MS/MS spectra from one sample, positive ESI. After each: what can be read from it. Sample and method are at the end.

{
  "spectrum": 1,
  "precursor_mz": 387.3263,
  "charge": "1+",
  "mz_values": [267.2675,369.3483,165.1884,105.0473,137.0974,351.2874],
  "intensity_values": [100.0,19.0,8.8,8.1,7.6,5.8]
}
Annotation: Composition C26H43O2+; not identified further. This scan alone may not settle the call. Retention 2388 s.
Peaks:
267.2675 C18H35O+ loss of C8H8O
Possible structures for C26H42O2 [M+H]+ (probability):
2-phenylethenyl octadecanoate, CCCCCCCCCCCCCCCCCC(=O)OC=Cc1ccccc1, p=35%
1-Phenyl-1,3-eicosanedione, CCCCCCCCCCCCCCCCCC(=O)CC(=O)c1ccccc1, p=12%
(4-ethenylphenyl) octadecanoate, C=Cc1ccc(OC(=O)CCCCCCCCCCCCCCCCC)cc1, p=6%
something else, p=47%

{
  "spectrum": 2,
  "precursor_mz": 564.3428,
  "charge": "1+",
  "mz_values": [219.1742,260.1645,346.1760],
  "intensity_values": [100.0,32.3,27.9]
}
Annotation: Tentative formulas, best first: C33H46N3O5+, score 0.35. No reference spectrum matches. Retention 2304 s.

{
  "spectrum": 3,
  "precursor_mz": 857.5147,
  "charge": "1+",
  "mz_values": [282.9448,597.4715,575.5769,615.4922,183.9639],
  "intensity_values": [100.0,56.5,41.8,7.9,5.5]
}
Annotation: Tentative composition C43H79NaO13P+. Retention 2340 s.
Peaks:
282.9448 C4H5NaO11P+
575.5769 C39H75O2+
615.4922 C39H68O3P+

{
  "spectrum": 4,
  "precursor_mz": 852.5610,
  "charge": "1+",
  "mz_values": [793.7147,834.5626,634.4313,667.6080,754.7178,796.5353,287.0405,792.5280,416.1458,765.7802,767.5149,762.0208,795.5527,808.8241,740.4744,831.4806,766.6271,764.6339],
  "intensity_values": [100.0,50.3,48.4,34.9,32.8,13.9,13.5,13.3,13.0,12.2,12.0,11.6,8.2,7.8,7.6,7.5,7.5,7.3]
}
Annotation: Tentative composition C43H83NO13P+. Another ion of the same compound would help confirm this. Retention 2330 s.

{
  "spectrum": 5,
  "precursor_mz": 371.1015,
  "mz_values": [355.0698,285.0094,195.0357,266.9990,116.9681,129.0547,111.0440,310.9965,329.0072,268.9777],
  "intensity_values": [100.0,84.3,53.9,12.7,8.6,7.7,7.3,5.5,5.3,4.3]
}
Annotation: Reads as siloxane background ion. Retention 2355 s.

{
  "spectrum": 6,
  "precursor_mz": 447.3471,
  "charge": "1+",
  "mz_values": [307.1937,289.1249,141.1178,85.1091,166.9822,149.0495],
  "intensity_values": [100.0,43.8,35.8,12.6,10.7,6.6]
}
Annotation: Tentative composition C28H47O4+. Some main peaks are unassigned, so the spectrum may be mixed. Retention 2387 s.

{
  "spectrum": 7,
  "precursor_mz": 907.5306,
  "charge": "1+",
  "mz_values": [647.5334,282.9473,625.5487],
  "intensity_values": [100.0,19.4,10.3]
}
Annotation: C47H81NaO13P+; most likely C47H81O13P as [M+Na]+. No structure assigned. Likely class: Glycerophospholipids. This scan alone may not settle the call. Retention 2402 s.

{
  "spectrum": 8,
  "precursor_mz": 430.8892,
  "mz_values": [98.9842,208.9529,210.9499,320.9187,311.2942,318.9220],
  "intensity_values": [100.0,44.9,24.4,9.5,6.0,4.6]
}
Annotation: Reads as inorganic or metal-containing ion. Retention 2385 s.

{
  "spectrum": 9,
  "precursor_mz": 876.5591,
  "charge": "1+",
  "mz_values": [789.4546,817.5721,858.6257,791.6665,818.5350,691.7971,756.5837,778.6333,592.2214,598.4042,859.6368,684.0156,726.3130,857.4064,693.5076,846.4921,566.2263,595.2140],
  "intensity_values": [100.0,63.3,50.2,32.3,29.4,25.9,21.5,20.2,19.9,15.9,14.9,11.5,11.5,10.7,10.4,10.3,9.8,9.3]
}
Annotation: Tentative composition C43H84NNaO13P+. Another ion of the same compound would help confirm this. Retention 2348 s.

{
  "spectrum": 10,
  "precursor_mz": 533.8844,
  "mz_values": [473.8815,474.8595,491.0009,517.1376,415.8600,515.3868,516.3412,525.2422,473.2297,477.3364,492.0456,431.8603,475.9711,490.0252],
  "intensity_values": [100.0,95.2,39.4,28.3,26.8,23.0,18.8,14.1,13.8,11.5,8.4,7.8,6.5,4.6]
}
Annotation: Reads as inorganic or metal-containing ion. This scan alone may not settle the call. Retention 2417 s.

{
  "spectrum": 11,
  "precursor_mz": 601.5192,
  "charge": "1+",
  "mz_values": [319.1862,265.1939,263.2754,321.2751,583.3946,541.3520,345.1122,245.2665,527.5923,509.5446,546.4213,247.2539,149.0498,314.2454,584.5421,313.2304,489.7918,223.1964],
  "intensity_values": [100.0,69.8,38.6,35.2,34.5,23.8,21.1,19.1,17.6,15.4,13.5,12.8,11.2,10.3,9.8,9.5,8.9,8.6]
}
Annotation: Tentative composition C39H69O4+. Retention 2433 s.

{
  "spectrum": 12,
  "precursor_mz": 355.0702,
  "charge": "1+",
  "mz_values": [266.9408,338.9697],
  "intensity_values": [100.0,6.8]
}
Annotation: Reads as siloxane background ion. This scan alone may not settle the call. Retention 2368 s.

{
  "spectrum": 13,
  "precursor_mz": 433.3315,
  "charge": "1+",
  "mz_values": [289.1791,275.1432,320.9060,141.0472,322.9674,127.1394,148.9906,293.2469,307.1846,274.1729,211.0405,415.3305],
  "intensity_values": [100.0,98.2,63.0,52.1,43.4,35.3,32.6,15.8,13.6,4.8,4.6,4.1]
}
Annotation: Tentative composition C27H45O4+. Some main peaks are unassigned, so the spectrum may be mixed. Retention 2416 s.

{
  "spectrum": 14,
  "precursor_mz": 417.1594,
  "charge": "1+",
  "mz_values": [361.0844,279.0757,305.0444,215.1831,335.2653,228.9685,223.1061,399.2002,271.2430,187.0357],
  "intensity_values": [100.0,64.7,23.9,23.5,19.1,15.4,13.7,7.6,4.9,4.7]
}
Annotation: Tentative composition C19H31O6P2+. This scan alone may not settle the call. Retention 2391 s.

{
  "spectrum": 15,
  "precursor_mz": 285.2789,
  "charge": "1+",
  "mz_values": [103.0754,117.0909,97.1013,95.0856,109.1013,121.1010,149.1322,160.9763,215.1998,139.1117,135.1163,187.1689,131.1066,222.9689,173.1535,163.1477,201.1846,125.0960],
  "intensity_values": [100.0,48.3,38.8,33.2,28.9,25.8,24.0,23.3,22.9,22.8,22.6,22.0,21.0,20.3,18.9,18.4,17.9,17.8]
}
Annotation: A weak lead: FA 17:0 methyl ester, C18H36O2, [M+H]+. Retention 2307 s.
Peaks:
95.0856 C7H11+ loss of C11H26O2
97.1013 C7H13+ loss of C11H24O2
103.0754 C5H11O2+ loss of C13H26
109.1013 C8H13+ loss of C10H24O2
117.0909 C6H13O2+ loss of C12H24
121.1010 C9H13+ loss of C9H24O2
125.0960 C8H13O+ loss of C10H24O
131.1066 C7H15O2+ loss of C11H22
135.1163 C10H15+ loss of C8H22O2
139.1117 C9H15O+ loss of C9H22O
149.1322 C11H17+ loss of C7H20O2
173.1535 C10H21O2+ loss of C8H16
187.1689 C11H23O2+ loss of C7H14
201.1846 C12H25O2+ loss of C6H12
215.1998 C13H27O2+ loss of C5H10

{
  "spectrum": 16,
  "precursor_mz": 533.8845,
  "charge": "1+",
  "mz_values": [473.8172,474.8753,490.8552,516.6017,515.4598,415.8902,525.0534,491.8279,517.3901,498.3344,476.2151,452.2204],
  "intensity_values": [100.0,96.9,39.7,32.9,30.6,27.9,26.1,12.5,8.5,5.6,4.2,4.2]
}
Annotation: Reads as inorganic or metal-containing ion. Retention 2358 s.

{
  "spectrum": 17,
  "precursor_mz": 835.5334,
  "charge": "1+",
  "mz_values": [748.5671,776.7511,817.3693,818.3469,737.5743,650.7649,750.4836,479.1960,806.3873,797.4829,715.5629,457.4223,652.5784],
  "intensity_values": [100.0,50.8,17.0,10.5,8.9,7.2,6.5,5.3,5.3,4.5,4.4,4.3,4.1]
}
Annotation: Tentative composition C43H80O13P+. Another ion of the same compound would help confirm this. Retention 2344 s.

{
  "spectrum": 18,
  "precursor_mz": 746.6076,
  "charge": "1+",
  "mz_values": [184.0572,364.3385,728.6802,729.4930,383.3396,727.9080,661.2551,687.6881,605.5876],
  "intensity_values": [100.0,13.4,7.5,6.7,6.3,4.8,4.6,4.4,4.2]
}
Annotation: Tentative composition C42H85NO7P+. Retention 2412 s.

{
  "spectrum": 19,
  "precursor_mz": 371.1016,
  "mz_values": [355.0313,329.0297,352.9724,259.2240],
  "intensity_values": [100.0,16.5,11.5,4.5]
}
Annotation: Reads as siloxane background ion. This scan alone may not settle the call. Retention 2418 s.

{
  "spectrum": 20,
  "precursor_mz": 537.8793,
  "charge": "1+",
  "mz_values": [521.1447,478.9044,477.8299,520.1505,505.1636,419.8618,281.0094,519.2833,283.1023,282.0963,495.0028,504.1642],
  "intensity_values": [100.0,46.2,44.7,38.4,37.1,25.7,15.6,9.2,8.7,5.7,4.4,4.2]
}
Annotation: Reads as inorganic or metal-containing ion. This scan alone may not settle the call. Retention 2367 s.

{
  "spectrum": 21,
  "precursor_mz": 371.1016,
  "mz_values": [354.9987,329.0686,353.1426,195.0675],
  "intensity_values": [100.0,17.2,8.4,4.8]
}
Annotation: Reads as siloxane background ion. This scan alone may not settle the call. Retention 2296 s.

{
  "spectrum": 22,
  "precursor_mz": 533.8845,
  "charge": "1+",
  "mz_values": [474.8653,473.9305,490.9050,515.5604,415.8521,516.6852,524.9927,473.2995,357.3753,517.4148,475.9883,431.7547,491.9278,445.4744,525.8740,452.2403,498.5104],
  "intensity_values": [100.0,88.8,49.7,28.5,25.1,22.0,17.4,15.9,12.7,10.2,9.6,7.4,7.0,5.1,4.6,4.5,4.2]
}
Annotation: Reads as inorganic or metal-containing ion. Retention 2293 s.

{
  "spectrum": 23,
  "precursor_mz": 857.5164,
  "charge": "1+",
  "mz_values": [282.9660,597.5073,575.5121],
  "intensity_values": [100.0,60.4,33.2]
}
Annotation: Composition C43H79NaO13P+; not identified further. This scan alone may not settle the call. Retention 2413 s.

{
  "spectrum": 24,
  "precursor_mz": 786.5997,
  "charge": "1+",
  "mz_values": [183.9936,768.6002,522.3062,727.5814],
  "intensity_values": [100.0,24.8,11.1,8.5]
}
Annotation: Tentative composition C44H85NO8P+. Retention 2328 s.

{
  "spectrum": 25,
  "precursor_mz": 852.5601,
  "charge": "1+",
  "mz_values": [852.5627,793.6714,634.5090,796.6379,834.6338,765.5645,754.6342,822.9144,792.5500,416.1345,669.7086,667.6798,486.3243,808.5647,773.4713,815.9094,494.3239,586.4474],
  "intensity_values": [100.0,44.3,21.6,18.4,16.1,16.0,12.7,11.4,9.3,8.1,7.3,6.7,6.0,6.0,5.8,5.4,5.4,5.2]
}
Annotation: Tentative composition C48H79NNaO10+. Another ion of the same compound would help confirm this. Retention 2389 s.

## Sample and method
Organism: Homo sapiens
Acquired on: LTQ Orbitrap Velos
Run details: material: cultured lung cells, lipid extract; time: 0 h; method: lipidomics LC-MS/MS, positive mode, C18 column, LTQ Orbitrap Velos; extract: MPLEx chloroform/methanol, organic phase (lipids); strain: Calu-3; treatment: mock infection
Study: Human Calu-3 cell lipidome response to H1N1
